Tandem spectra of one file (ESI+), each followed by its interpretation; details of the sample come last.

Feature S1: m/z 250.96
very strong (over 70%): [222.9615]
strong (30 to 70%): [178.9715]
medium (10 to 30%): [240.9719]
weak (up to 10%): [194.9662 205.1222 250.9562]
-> Likely inorganic or metal-containing ion. Retention time: 323 s.

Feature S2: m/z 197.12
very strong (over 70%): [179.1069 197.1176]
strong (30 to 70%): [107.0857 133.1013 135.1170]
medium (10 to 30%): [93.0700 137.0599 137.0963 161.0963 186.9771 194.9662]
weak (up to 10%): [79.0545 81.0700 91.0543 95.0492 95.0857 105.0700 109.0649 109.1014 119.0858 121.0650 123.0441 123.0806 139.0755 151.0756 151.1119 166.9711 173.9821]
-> No confident match or formula. Retention time: 305 s.

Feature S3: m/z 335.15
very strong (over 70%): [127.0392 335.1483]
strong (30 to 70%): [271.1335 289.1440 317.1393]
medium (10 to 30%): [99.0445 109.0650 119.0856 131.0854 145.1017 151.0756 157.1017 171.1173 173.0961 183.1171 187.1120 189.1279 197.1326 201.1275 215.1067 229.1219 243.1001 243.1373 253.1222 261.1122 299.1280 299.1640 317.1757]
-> By mass alone: 171.1173 C13H15+, 157.1017 C12H13+, 145.1017 C11H13+, 131.0854 C10H11+, 127.0392 C6H7O3+, 119.0856 C9H11+, 109.0650 C7H9O+, 99.0445 C5H7O2+. Retention time: 318 s.

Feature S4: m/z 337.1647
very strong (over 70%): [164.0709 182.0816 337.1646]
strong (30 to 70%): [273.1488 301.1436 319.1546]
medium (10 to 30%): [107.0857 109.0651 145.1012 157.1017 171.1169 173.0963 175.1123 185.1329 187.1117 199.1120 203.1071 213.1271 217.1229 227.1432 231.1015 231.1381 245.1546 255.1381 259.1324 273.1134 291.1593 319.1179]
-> By mass alone: 171.1169 C13H15+, 157.1017 C12H13+, 145.1012 C11H13+, 109.0651 C7H9O+, 107.0857 C8H11+. Retention time: 320 s.

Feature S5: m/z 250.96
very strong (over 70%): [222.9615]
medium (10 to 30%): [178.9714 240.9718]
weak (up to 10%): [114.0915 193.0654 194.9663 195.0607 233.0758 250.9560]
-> Likely inorganic or metal-containing ion. Retention time: 316 s.

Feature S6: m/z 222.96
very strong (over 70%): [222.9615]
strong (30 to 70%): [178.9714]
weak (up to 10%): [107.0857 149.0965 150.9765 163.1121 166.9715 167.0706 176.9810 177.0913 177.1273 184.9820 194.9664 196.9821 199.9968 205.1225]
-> Likely inorganic or metal-containing ion. Retention time: 320 s.

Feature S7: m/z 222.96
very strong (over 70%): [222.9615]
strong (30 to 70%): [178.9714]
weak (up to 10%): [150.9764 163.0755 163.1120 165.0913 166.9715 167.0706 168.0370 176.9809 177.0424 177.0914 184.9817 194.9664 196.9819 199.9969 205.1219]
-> Likely inorganic or metal-containing ion. Retention time: 314 s.

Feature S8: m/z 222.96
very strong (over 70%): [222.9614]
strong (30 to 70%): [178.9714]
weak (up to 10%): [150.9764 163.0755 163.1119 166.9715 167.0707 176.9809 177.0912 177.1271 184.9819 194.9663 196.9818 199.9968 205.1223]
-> Likely inorganic or metal-containing ion. Retention time: 302 s.

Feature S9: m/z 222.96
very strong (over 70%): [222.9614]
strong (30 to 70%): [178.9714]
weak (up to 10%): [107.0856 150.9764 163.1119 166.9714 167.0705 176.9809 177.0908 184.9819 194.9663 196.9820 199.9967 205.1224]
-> Likely inorganic or metal-containing ion. Retention time: 332 s.

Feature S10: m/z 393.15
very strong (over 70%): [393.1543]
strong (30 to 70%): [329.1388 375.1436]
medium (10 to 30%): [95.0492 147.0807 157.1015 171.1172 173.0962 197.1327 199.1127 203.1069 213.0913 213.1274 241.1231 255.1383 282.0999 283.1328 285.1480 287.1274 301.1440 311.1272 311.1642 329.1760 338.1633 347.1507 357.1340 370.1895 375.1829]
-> Probably not a sample metabolite as such: calcium adduct ion, CaC15H31NO6S+. Retention time: 302 s.

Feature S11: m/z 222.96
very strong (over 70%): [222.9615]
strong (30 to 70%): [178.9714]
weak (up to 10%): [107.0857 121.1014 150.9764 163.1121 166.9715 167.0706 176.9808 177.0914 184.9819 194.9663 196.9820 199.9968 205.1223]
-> Likely inorganic or metal-containing ion. Retention time: 326 s.

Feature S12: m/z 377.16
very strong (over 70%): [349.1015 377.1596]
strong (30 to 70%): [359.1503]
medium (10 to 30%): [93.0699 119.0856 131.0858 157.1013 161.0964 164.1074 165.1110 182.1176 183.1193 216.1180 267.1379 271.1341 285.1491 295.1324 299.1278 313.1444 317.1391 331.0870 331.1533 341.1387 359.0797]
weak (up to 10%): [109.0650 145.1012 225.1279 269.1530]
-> By mass alone: 164.1074 C10H14NO+, 157.1013 C12H13+, 145.1012 C11H13+, 131.0858 C10H11+, 119.0856 C9H11+, 109.0650 C7H9O+, 93.0699 C7H9+. Retention time: 316 s.

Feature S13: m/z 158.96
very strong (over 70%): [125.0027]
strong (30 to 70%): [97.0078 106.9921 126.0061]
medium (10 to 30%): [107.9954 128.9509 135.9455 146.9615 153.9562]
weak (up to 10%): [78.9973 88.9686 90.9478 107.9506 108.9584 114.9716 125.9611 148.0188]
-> Likely inorganic or metal-containing ion. A better scan would help confirm this. Retention time: 303 s.

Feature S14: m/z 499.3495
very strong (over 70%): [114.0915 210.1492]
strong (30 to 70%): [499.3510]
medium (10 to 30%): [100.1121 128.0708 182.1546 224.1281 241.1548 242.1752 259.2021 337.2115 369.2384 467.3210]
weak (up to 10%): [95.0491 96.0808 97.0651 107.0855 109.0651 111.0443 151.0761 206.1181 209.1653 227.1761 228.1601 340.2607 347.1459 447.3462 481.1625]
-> By mass alone: 128.0708 C6H10NO2+, 114.0915 C6H12NO+, 111.0443 C6H7O2+, 100.1121 C6H14N+, 96.0808 C6H10N+, 95.0491 C6H7O+. Retention time: 308 s.

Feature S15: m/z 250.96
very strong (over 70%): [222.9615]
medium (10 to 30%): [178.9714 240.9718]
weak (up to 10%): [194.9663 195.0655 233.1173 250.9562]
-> Likely inorganic or metal-containing ion. Retention time: 335 s.

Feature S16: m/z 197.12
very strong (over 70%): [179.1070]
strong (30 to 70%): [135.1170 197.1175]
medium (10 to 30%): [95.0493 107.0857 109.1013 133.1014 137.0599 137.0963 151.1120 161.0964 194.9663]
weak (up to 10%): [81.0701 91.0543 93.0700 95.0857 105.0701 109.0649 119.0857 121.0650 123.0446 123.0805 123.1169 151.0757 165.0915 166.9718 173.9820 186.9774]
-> No confident match or formula. Retention time: 312 s.

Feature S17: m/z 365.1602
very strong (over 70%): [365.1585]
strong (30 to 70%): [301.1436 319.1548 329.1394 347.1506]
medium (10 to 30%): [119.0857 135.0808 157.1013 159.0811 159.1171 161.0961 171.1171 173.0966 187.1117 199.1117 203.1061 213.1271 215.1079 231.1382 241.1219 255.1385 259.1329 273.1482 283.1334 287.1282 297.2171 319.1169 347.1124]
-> By mass alone: 171.1171 C13H15+, 159.1171 C12H15+, 157.1013 C12H13+, 135.0808 C9H11O+, 119.0857 C9H11+. Retention time: 324 s.

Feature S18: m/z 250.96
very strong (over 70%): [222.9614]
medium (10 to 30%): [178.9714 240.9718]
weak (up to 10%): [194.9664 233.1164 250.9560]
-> Likely inorganic or metal-containing ion. Retention time: 310 s.

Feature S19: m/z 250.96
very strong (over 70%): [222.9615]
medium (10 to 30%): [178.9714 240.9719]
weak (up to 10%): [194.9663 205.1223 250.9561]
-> Likely inorganic or metal-containing ion. Retention time: 329 s.

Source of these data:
Organism listed for the study: Pseudonitzschia
Acquired on: Q-Exactive
Preparation in this study: Solid phase extraction (PPL) of water, eluted with methanol; reverse phase C18 LC-MS, Q Exactive, positive electrospray.
Extract: unfiltered
Setting: coastal seawater site
Material: coastal seawater dissolved organic matter
Dataset: Pseudonitzschia Metabolomes
Tags: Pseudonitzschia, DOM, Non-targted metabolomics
